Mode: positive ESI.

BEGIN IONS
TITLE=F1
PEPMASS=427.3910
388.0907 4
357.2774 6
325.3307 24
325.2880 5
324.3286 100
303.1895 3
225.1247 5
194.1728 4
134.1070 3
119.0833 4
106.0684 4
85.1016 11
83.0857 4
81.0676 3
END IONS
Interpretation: Ion formula probably C25H51N2O3+. This scan alone may not settle the call. Retention 5.5 min.

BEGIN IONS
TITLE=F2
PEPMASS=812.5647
555.5320 3
554.5380 4
553.5411 27
552.9943 3
552.5355 100 C35H70NO3+
535.5385 3
534.5225 5 C35H68NO2+
506.3571 3
360.1902 4
326.3042 16 C20H40NO2+
310.2752 3
308.2944 8 C20H38NO+
304.0858 3
266.2881 5
END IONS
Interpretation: C41H83NO12P+; most likely C41H82NO12P as [M+H]+. No structure assigned. (p = 0.80). Retention 5.5 min.

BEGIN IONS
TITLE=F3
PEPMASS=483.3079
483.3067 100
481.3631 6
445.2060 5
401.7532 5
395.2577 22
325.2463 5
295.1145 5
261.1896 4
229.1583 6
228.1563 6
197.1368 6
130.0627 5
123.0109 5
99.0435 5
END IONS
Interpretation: Ion formula probably C28H44NaO5+. Another ion of the same compound would help confirm this. Retention 5.6 min.

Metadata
Species: Homo sapiens
Mass spectrometer: maXis
Method: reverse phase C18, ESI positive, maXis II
Clinical group: healthy
Material: feces
Extract: methanol-water (1:1)
Data set: twin study
